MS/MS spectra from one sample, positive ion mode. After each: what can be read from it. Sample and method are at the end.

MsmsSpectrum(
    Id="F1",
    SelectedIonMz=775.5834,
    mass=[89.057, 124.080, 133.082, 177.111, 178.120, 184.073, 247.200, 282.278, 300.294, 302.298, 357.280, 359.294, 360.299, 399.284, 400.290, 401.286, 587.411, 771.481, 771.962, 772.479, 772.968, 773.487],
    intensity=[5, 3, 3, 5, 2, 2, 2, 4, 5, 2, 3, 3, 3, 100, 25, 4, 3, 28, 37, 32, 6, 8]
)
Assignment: Composition C48H80NaO6+; not identified further. Some main peaks are unassigned, so the spectrum may be mixed. It comes off at 6.4 min.

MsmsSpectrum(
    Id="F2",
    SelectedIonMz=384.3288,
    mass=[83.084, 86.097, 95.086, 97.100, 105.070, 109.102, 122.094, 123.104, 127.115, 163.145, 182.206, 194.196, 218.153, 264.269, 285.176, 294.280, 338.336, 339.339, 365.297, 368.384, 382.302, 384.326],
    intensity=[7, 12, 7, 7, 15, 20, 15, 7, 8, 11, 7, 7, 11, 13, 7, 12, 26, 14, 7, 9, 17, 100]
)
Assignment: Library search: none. No confident formula. Small ions: 105.070 C8H9+, 95.086 C7H11+, 86.097 C5H12N+. Commonly read as 86.097 (leucine or isoleucine immonium), though other structures fit. It comes off at 7.8 min.

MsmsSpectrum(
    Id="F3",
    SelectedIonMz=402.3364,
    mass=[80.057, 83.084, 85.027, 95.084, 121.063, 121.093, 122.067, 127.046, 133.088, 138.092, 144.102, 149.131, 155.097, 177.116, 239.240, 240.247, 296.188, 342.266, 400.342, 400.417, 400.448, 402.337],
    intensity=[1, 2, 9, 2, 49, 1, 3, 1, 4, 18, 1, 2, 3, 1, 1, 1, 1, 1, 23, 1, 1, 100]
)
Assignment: Ion C26H44NO2+, likely [M+H]+ of C26H43NO2; structure open. This scan alone may not settle the call. It comes off at 7.5 min.
Fragment ions: m/z 402.337 C26H44NO2+ precursor; m/z 138.092 C8H12NO+; m/z 121.063 C8H9O+; m/z 85.027 C4H5O2+

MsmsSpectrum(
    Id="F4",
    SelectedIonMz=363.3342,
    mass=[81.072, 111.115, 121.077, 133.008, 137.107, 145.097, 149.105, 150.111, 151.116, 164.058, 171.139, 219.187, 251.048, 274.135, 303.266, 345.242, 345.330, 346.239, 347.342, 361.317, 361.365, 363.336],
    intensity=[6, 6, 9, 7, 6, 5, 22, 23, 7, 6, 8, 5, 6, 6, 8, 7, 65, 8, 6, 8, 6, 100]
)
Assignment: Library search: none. No confident formula. Small ions: 145.097 C6H13N2O2+, 137.107 C8H13N2+. It comes off at 7.8 min.

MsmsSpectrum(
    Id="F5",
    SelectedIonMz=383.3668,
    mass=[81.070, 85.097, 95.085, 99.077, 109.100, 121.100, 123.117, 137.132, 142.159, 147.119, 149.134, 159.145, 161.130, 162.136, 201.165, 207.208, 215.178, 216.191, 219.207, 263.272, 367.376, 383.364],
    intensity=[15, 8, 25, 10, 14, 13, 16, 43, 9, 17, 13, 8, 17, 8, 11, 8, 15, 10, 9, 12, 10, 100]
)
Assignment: Composition C28H47+; not identified further. It comes off at 8.1 min.

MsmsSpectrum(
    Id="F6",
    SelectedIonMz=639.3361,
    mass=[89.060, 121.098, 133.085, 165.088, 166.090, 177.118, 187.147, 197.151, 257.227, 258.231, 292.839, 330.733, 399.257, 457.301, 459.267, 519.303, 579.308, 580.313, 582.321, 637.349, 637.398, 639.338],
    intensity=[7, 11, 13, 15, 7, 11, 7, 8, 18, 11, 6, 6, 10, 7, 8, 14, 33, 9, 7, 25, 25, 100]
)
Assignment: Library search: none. No confident formula. Small ions: 133.085 C6H13O3+, 89.060 C4H9O2+. Commonly read as 133.085 (polyethylene glycol unit), 89.060 (polyethylene glycol unit), though other structures fit. It comes off at 6.8 min.

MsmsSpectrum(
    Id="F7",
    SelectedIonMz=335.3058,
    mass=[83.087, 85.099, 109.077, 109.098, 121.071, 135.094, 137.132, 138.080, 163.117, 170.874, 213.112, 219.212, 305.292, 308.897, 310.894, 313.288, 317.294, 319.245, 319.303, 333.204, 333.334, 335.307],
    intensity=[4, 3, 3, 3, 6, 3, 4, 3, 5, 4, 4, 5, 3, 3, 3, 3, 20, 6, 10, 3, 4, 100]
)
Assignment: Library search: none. No confident formula. Losses from the precursor: H2O to 317.294. Small ions: 137.132 C10H17+. It comes off at 8.0 min.

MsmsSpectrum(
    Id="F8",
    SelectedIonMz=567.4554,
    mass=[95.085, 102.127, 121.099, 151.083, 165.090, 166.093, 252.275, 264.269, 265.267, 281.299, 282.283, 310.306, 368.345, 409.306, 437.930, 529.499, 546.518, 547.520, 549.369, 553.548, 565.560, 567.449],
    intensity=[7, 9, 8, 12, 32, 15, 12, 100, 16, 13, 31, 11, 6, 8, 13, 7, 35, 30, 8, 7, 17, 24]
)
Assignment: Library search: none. No confident formula. Small ions: 102.127 C6H16N+, 95.085 C7H11+. It comes off at 9.9 min.

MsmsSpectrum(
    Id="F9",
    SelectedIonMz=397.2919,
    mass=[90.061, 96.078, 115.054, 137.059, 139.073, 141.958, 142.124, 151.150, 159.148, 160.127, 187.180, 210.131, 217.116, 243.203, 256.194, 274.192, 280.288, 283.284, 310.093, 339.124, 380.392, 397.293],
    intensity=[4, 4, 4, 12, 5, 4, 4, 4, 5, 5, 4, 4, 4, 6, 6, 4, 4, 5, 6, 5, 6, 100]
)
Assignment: Best ion formula, uncertain: C21H42NaO5+. Another ion of the same compound would help confirm this. It comes off at 7.6 min.

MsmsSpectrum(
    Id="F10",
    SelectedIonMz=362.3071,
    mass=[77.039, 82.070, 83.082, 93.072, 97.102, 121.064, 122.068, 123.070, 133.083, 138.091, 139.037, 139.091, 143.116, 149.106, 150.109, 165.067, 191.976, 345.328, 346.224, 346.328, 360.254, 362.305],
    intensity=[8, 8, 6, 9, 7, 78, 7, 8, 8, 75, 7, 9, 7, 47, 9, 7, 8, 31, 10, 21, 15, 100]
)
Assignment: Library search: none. No confident formula. Small ions: 138.091 C8H12NO+, 121.064 C8H9O+, 77.039 C6H5+. It comes off at 7.0 min.

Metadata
Organism: Homo sapiens
MS platform: maXis impact HD
Preparation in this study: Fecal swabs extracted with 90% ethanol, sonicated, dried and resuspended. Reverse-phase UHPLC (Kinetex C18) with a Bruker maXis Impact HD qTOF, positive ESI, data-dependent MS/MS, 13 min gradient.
Extract: 90% ethanol-water
Material: stool (fecal swab)
Method: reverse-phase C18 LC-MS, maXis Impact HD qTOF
Data set: American Gut Phase 1 - Metabolomics
Tags: human, stool, fecal, metabolome
Accession: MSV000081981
